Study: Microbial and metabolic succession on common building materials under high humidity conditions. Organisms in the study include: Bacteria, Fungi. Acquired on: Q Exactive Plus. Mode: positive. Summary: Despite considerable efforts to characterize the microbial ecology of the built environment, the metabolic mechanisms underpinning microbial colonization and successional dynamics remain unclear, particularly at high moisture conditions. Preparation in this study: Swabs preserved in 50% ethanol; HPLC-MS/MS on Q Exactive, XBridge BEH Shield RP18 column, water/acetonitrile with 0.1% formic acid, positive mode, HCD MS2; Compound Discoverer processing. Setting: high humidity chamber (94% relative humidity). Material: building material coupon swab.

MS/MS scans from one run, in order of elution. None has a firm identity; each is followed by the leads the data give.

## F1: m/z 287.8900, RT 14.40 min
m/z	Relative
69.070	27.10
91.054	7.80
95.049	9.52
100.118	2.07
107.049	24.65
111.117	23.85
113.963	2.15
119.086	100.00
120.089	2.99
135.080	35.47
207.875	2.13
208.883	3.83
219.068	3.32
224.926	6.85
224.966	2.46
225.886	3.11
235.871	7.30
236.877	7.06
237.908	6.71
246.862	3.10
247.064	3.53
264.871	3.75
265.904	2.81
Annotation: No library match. No confident formula. Small ions: 69.070 C5H9+.

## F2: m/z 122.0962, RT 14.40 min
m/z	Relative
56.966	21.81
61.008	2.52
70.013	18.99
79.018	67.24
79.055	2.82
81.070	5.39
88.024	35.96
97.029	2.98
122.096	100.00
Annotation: Ion formula C8H12N+; adduct and structure open. This scan alone may not settle the call. Much of the strong signal is not assigned to this ion.

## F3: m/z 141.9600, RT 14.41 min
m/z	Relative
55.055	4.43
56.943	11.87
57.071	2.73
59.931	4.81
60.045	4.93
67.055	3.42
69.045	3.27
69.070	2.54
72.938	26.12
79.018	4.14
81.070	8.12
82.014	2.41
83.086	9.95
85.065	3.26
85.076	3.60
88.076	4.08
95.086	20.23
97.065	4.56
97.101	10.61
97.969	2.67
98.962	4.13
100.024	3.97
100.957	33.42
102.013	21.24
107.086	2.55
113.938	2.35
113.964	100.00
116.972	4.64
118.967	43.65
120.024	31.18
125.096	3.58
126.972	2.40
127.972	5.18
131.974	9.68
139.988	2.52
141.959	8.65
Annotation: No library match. No confident formula.

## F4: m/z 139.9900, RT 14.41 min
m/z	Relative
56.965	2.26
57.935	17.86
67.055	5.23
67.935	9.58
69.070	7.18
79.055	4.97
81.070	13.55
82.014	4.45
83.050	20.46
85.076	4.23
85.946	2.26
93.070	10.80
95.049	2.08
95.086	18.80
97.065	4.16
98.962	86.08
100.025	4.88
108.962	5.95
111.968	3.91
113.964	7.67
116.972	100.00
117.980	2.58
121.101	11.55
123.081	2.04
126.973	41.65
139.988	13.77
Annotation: Likely inorganic or metal-containing ion. This scan alone may not settle the call.

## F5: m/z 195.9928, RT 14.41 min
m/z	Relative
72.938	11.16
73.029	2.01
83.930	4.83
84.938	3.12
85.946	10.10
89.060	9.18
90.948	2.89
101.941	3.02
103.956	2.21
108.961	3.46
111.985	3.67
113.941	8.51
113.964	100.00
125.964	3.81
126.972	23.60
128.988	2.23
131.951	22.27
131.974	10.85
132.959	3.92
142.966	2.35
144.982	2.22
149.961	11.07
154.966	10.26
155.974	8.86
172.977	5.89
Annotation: Likely inorganic or metal-containing ion.

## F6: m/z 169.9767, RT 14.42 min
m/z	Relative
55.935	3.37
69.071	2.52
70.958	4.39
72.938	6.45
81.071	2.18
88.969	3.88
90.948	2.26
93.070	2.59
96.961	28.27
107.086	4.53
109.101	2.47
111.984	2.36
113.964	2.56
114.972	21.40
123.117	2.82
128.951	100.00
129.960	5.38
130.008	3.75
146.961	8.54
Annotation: Likely iron adduct ion: FeC4H6N2O2+.

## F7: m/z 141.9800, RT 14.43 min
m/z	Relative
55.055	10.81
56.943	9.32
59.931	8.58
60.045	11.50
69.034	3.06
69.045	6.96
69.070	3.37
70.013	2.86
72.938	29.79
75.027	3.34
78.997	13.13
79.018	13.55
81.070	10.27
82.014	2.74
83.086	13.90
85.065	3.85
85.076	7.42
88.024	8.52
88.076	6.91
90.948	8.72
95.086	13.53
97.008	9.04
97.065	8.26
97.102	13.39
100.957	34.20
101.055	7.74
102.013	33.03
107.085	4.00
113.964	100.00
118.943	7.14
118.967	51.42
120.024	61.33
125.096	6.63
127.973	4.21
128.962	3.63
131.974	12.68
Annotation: Likely inorganic or metal-containing ion. This scan alone may not settle the call.

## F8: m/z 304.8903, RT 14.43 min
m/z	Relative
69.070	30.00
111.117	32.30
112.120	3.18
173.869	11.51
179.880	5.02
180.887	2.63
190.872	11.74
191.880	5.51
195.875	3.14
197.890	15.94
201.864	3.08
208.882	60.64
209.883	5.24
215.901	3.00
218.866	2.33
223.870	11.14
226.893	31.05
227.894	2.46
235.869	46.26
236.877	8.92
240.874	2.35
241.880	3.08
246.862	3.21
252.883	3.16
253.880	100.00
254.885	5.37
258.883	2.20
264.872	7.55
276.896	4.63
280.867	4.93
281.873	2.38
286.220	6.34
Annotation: Likely inorganic or metal-containing ion.

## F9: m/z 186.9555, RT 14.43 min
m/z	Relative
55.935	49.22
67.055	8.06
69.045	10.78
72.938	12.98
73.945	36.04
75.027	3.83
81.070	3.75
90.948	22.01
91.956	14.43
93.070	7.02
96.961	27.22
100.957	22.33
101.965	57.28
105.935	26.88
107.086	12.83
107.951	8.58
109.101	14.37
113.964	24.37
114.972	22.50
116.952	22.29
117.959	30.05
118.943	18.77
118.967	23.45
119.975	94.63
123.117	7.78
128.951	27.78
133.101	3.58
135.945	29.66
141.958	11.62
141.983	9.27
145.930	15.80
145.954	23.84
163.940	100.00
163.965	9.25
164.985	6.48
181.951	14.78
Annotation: Likely inorganic or metal-containing ion.

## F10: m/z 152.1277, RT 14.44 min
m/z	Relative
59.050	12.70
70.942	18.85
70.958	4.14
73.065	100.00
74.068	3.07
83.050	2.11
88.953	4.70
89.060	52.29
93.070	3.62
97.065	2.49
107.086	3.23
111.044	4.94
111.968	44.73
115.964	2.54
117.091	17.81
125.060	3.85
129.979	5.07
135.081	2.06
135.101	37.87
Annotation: Tentatively 2-(2-Ethoxyethoxy)ethanol, CCOCCOCCO or a related isomer (C6H14O3, [M+NH4]+).
Candidates for C6H14O3 [M+NH4]+, with the chance of each: 2-(2-Ethoxyethoxy)ethanol, CCOCCOCCO (0.38); not listed (0.62)
Fragment ions: 59.050 C3H7O+; 73.065 C4H9O+; 89.060 C4H9O2+; 117.091 C6H13O2+; 135.101 C6H15O3+

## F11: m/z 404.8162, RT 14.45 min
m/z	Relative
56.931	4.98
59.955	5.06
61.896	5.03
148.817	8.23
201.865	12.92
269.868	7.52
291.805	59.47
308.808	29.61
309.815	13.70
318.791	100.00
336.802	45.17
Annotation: Likely inorganic or metal-containing ion.

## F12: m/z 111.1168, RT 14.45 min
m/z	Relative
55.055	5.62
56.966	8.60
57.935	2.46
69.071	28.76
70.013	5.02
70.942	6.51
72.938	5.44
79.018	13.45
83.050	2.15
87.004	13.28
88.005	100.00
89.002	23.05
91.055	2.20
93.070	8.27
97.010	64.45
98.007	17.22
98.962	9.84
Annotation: Ion formula C8H15+; adduct and structure open. This scan alone may not settle the call. Much of the strong signal is not assigned to this ion.

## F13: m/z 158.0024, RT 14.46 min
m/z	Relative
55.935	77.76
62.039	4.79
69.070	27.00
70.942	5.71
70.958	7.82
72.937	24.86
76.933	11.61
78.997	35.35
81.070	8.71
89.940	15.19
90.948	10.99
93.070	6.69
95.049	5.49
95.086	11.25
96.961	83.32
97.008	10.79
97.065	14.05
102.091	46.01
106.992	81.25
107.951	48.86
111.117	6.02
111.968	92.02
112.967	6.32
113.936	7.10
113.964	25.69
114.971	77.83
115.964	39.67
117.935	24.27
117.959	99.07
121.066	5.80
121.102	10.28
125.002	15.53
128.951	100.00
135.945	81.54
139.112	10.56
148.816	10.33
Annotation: Likely inorganic or metal-containing ion.

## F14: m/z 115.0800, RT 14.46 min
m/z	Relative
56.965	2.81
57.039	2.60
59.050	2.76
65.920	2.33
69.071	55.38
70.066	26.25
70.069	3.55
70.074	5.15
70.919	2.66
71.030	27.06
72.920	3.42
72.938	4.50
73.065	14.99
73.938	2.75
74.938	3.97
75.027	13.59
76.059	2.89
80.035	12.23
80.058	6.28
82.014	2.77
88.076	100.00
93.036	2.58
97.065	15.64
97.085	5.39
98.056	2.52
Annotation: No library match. No confident formula.

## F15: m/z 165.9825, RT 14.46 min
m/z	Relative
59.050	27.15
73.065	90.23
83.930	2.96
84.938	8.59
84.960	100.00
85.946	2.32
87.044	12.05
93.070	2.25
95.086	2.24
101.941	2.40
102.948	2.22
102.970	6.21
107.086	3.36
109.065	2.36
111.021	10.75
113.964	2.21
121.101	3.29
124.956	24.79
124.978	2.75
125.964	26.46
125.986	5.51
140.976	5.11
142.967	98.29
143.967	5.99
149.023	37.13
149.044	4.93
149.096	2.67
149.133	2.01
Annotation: Likely inorganic or metal-containing ion.

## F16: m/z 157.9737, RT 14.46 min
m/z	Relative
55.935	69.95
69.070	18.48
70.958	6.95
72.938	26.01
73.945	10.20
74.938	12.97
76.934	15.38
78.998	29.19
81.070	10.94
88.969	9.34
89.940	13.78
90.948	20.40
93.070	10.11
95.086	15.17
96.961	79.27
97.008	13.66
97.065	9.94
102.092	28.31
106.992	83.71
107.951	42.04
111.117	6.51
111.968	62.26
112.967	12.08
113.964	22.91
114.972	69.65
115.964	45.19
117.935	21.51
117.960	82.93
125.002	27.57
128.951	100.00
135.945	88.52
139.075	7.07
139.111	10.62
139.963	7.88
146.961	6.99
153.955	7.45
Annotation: Likely inorganic or metal-containing ion.
